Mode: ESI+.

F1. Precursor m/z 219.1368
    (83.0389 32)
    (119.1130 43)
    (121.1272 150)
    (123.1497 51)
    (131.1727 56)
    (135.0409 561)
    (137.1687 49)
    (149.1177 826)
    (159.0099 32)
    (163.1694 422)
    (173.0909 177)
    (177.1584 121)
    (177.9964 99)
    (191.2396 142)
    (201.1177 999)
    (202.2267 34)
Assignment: Ion formula C14H19O2+; adduct and structure open. This scan alone may not settle the call. Much of the strong signal is not assigned to this ion. Eluted at 17.3 min.

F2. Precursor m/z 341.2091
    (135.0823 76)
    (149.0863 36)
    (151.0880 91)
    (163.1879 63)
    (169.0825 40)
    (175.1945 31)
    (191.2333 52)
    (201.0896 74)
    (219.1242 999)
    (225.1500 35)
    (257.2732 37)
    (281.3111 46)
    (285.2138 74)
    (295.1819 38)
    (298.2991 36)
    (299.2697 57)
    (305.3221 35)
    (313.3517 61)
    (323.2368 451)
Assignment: Ion formula C22H29O3+; adduct and structure open. This scan alone may not settle the call. Much of the strong signal is not assigned to this ion. Eluted at 17.4 min.

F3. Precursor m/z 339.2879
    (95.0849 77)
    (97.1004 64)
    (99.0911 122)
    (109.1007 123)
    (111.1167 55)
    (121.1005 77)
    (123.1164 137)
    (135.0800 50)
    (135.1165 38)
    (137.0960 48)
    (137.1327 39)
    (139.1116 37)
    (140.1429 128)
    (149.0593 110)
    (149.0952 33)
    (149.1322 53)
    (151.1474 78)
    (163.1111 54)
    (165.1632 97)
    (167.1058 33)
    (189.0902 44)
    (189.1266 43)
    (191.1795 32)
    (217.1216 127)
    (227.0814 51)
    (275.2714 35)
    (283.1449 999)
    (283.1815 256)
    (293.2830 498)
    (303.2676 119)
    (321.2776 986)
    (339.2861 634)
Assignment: Ion formula C21H39O3+; adduct and structure open. Eluted at 17.5 min.
Peak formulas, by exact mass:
  m/z 95.0849 C7H11+
  m/z 97.1004 C7H13+
  m/z 109.1007 C8H13+
  m/z 111.1167 C8H15+
  m/z 121.1005 C9H13+
  m/z 123.1164 C9H15+
  m/z 135.0800 C9H11O+
  m/z 137.0960 C9H13O+
  m/z 149.1322 C11H17+
  m/z 151.1474 C11H19+
  m/z 163.1111 C11H15O+
  m/z 165.1632 C12H21+
  m/z 293.2830 C20H37O+
  m/z 303.2676 C21H35O+
  m/z 321.2776 C21H37O2+
  m/z 339.2861 C21H39O3+ precursor

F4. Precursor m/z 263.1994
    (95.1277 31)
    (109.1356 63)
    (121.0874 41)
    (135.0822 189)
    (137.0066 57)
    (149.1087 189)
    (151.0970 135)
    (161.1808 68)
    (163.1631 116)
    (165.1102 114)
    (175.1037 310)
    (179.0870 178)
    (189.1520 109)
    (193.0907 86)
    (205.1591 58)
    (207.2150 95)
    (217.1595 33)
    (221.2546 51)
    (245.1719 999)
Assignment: Ion formula C17H27O2+; adduct and structure open. This scan alone may not settle the call. Much of the strong signal is not assigned to this ion. Eluted at 17.6 min.

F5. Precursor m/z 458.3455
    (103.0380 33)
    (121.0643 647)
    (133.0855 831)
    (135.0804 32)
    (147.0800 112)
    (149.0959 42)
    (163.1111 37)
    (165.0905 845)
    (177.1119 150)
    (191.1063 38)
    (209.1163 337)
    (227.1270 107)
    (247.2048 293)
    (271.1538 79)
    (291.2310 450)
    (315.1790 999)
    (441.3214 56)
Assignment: [M+NH4]+ of C25H44O6; a weak lead is CCCCCCC(C)(C)c1ccc(OCCOCCOCCOCCOCCO)cc1 or something close to it. Likely class: Benzene and substituted derivatives. Eluted at 17.6 min.
Peak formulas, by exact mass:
  m/z 121.0643 C8H9O+
  m/z 147.0800 C10H11O+
  m/z 149.0959 C10H13O+
  m/z 165.0905 C10H13O2+
  m/z 209.1163 C12H17O3+
  m/z 227.1270 C12H19O4+
  m/z 247.2048 C17H27O+
  m/z 271.1538 C14H23O5+
  m/z 315.1790 C16H27O6+
Ranked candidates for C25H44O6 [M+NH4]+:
  30% CCCCCCC(C)(C)c1ccc(OCCOCCOCCOCCOCCO)cc1
  11% CCCCCCCCCc1ccc(OCCOCCOCCOCCOCCO)cc1
  4% CCCCCC(C)(CC)c1ccc(OCCOCCOCCOCCOCCO)cc1
  4% CCC(C)CCC(CC)c1ccc(OCCOCCOCCOCCOCCO)cc1
  51% not listed

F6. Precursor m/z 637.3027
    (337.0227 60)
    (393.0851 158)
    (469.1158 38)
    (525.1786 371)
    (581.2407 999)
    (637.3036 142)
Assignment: Candidate ion formulas, none certain: C29H49O15+ (score 0.71, explains 93%). The first would be C29H48O15 as [M+H]+. If C29H49O15+: peaks explained: 581.2407 C25H41O15+, 525.1786 C21H33O15+, 393.0851 C11H21O15+, 337.0227 C7H13O15+. Precursor loses C4H8 to 581.2407. Eluted at 17.7 min.

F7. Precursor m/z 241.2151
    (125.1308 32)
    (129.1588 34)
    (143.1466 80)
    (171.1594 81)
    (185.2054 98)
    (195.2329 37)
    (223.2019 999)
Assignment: C15H29O2+; most likely C15H28O2 as [M+H]+. No structure assigned. Eluted at 17.9 min.

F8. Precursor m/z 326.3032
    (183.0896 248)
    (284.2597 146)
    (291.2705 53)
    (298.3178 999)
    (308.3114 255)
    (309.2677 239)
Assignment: Best ion formula, uncertain: C20H40NO2+. This scan alone may not settle the call. Much of the strong signal is not assigned to this ion. Eluted at 18.0 min.

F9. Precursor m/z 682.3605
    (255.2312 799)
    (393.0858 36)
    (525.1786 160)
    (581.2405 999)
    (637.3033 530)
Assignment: Candidate ion formulas, none certain: C31H56NO15+ (score 0.82, explains 100%). If C31H56NO15+: assigned ions: 637.3033 C29H49O15+, 581.2405 C25H41O15+, 525.1786 C21H33O15+, 255.2312 C16H31O2+. Precursor loses C2H7N to 637.3033. Eluted at 18.0 min.

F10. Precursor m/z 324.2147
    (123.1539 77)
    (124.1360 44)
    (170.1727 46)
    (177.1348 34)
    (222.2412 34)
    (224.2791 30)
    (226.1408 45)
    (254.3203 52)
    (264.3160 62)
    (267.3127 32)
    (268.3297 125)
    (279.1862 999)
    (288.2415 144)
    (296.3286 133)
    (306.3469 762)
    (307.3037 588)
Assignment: Best ion formula, uncertain: C18H30NO4+. This scan alone may not settle the call. Much of the strong signal is not assigned to this ion. Eluted at 18.0 min.

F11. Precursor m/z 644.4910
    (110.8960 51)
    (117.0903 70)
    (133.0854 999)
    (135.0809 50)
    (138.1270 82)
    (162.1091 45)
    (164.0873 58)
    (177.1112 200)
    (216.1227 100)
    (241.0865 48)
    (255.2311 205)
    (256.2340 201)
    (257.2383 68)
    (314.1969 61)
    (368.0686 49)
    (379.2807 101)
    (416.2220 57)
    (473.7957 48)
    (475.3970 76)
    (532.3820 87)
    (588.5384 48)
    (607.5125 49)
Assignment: C32H70NO11+; most likely C32H66O11 as [M+NH4]+. No structure assigned. Eluted at 18.1 min.
Peak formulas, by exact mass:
  m/z 117.0903 C6H13O2+
  m/z 133.0854 C6H13O3+
  m/z 135.0809 C9H11O+
  m/z 177.1112 C8H17O4+
  m/z 216.1227 C10H18NO4+
  m/z 255.2311 C16H31O2+
Ranked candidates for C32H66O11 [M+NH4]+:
  44% CCCCCCCCCCCCOCCOCCOCCOCCOCCOCCOCCOCCOCCOCCO
  5% CCCCCCOCCOCCOCCOCCOCCOCCOCCOCCOCCOCCOCCCCCC
  5% CCCCCCCOCCOCCOCCOCCOCCOCCOCCOCCOCCOCCOCC(C)CC
  46% not listed

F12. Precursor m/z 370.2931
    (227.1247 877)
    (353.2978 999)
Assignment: Ion formula C21H40NO4+; adduct and structure open. This scan alone may not settle the call. Much of the strong signal is not assigned to this ion. Eluted at 18.2 min.

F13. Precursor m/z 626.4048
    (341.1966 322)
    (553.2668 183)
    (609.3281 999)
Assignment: Ion formula C37H56NO7+; adduct and structure open. This scan alone may not settle the call. Much of the strong signal is not assigned to this ion. Eluted at 18.5 min.

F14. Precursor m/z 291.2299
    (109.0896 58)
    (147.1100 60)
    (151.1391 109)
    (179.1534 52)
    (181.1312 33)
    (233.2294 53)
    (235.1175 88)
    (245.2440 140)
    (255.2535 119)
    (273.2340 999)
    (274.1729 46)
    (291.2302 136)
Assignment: Ion formula C19H31O2+; adduct and structure open. This scan alone may not settle the call. Much of the strong signal is not assigned to this ion. Eluted at 18.6 min.

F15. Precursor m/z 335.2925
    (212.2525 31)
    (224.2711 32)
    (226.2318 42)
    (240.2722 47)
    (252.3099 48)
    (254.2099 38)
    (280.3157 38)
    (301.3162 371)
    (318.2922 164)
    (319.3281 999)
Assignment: Ion formula C22H39O2+; adduct and structure open. This scan alone may not settle the call. Much of the strong signal is not assigned to this ion. Eluted at 18.8 min.

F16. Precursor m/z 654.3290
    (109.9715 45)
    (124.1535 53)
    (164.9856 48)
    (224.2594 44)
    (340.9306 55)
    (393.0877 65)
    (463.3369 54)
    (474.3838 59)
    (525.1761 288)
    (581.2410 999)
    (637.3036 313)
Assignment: Best ion formula, uncertain: C33H54NO8P2+. Eluted at 18.8 min.
Peak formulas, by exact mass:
  m/z 164.9856 C4H7O3P2+
  m/z 581.2410 C29H43O8P2+
  m/z 637.3036 C33H51O8P2+
Ranked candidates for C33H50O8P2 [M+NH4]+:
  33% CC(C)(C)c1ccc(OP2(=O)OCC3(CO2)COP(=O)(Oc2ccc(C(C)(C)C)cc2C(C)(C)C)OC3)c(C(C)(C)C)c1
  67% not listed

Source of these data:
Species: Homo sapiens
Instrument: LTQ Orbitrap Velos
Time: 24 h
Method: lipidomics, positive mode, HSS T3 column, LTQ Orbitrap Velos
Treatment: icMERS-CoV infection
Extract: MPLEx chloroform phase (lipids)
Material: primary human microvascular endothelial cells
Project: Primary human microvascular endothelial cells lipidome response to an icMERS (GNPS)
Keywords: omics, lipidomics, MERS-CoV
